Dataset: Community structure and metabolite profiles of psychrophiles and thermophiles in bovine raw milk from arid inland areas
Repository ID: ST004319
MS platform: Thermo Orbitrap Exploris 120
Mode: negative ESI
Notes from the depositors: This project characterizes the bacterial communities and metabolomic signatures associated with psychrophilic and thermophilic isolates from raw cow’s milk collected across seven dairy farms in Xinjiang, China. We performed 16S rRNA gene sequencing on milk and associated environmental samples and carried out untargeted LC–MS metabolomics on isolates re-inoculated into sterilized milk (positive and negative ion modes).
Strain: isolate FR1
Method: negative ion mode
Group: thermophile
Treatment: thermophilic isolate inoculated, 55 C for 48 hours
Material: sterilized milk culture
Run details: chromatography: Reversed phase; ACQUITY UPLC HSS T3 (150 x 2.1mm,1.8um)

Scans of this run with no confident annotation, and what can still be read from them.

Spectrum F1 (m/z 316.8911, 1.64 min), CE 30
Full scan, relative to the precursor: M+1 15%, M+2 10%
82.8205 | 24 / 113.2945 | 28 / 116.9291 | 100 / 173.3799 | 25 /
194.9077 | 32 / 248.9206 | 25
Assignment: Likely inorganic or metal-containing ion. A better scan would help confirm this. Confidence 0.78.

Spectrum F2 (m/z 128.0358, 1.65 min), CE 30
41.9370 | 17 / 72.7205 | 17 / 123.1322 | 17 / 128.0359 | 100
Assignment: The ion is C5H6NO3-. A better scan would help confirm this.

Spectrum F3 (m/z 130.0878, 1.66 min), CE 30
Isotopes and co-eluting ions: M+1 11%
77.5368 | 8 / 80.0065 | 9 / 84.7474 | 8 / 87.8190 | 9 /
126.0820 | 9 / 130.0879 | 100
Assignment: The ion is C6H12NO2-. A better scan would help confirm this.

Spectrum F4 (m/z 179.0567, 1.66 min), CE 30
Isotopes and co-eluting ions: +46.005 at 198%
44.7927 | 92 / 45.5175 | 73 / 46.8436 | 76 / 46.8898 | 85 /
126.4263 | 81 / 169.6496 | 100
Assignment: Best ion formula, uncertain: C6H11O6-. A better scan would help confirm this. Much of the strong signal is not assigned to this ion.

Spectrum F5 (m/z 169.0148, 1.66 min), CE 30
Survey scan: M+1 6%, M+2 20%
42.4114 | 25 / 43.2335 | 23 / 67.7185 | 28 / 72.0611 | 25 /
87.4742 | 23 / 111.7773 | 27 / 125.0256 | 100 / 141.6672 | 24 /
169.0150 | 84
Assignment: C7H5O5-; most likely C7H6O5 as [M-H]-. No structure assigned.

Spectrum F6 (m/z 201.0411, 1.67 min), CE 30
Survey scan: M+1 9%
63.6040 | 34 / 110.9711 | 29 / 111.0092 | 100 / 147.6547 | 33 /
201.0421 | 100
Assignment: The ion is C8H9O6-. A better scan would help confirm this. Confidence 0.97.
Annotated peaks: 111.0092: C5H3O3- (C3H6O3 lost) | 201.0421: precursor

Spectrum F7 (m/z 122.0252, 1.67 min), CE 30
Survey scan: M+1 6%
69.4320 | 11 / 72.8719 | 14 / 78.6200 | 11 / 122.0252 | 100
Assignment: The ion is C6H4NO2-. A better scan would help confirm this.

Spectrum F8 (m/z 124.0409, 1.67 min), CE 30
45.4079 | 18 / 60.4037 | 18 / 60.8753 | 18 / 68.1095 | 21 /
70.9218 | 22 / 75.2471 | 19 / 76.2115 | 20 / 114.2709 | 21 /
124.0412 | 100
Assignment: The ion is C6H6NO2-. A better scan would help confirm this. Much of the strong signal is not assigned to this ion.

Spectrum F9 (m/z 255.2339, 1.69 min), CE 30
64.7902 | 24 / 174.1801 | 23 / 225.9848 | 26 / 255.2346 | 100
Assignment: Best ion formula, uncertain: C16H31O2-. A better scan would help confirm this. The spectrum may be mixed.

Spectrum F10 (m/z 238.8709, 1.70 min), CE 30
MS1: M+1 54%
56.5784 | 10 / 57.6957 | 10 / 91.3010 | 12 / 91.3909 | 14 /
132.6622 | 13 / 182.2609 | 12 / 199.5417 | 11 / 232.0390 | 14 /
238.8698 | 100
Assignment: Likely inorganic or metal-containing ion. A better scan would help confirm this. Confidence 0.78.

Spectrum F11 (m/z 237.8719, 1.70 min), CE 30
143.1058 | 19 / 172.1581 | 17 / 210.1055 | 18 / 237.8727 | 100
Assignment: Likely inorganic or metal-containing ion. A better scan would help confirm this. Confidence 0.78.

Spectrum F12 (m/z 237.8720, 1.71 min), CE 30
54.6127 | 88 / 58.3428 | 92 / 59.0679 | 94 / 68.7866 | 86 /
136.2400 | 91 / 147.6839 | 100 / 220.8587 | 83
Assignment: Likely inorganic or metal-containing ion. A better scan would help confirm this. Confidence 0.78.

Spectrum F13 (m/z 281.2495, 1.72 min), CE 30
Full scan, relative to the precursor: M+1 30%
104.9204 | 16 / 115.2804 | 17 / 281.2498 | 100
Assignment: The ion is C18H33O2-. A better scan would help confirm this.

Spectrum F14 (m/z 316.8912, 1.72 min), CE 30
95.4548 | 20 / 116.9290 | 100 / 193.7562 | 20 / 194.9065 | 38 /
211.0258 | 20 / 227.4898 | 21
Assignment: Likely inorganic or metal-containing ion. A better scan would help confirm this. Confidence 0.78.

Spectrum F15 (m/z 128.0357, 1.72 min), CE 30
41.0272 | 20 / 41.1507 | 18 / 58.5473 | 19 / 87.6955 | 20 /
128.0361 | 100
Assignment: The ion is C5H6NO3-. A better scan would help confirm this.

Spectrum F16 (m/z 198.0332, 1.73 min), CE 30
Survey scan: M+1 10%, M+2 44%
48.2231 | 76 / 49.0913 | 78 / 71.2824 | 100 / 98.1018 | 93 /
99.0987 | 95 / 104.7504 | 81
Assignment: The ion is C9H9ClNO2-. A better scan would help confirm this. Much of the strong signal is not assigned to this ion.
